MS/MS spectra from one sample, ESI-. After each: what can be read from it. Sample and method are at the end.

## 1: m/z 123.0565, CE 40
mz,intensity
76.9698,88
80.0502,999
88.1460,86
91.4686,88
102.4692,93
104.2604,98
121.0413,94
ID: C6H7N2O-; most likely C6H8N2O as [M-H]-. No structure assigned. (p = 0.75). Elutes at 1.7 min.
Structure candidates for C6H8N2O [M-H]-, most likely first: 2,4-diaminophenol, Nc1ccc(O)c(N)c1 (11%); not listed (89%)
Peak assignments: 80.0502 C5H6N-

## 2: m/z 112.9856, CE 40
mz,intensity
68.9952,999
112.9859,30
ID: Likely Trifluoroacetic acid, O=C(O)C(F)(F)F (C2HF3O2, [M-H]-). Class: Carboxylic acids and derivatives. This scan alone may not settle the call. (p = 0.77). Elutes at 1.7 min.
Structure candidates for C2HF3O2 [M-H]-, most likely first: Trifluoroacetic acid, O=C(O)C(F)(F)F (77%); not listed (23%)
Peak assignments: 68.9952 CF3-; 112.9859 precursor

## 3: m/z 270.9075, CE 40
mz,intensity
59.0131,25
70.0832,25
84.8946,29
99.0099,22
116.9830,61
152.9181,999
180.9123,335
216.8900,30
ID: Likely inorganic or metal-containing ion. (p = 0.80). Elutes at 1.7 min.

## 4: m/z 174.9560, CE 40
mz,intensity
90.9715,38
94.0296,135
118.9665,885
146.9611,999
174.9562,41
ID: Probably not a sample metabolite as such: calcium adduct ion, CaC3H3O6-. (p = 0.89). Elutes at 1.7 min.

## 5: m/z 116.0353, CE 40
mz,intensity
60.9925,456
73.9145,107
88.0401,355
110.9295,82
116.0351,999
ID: C4H6NO3-; most likely C4H7NO3 as [M-H]-. No structure assigned. (p = 0.88). Elutes at 1.7 min.
Structure candidates for C4H7NO3 [M-H]-, most likely first: 2-formamidopropanoic acid, CC(NC=O)C(=O)O (26%); N-formyl-2-hydroxypropanamide, CC(O)C(=O)NC=O (7%); 2-[formyl(methyl)amino]acetic acid, CN(C=O)CC(=O)O (4%); not listed (63%)
Peak assignments: 60.9925 CHO3-; 88.0401 C3H6NO2-; 116.0351 precursor

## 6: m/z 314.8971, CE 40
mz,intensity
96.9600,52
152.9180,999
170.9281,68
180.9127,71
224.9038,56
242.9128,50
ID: Likely inorganic or metal-containing ion. (p = 0.80). Elutes at 1.7 min.

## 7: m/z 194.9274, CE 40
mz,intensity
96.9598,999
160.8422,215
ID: Likely inorganic or metal-containing ion. This scan alone may not settle the call. (p = 0.78). Elutes at 1.7 min.

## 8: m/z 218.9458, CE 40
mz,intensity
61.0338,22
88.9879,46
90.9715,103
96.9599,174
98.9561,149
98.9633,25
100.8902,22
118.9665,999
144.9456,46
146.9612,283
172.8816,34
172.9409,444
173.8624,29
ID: Likely inorganic or metal-containing ion. (p = 0.80). Elutes at 1.7 min.

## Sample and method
Organism: Canis lupus familiaris
Acquired on: Thermo Q Exactive Orbitrap
Preparation in this study: Serum (100 µL) precipitated with 8:1:1 acetonitrile:methanol:acetone, dried, reconstituted in 0.1% formic acid; reversed-phase C18-PFP UHPLC, Q Exactive Orbitrap, positive and negative ESI separate injections.
Sample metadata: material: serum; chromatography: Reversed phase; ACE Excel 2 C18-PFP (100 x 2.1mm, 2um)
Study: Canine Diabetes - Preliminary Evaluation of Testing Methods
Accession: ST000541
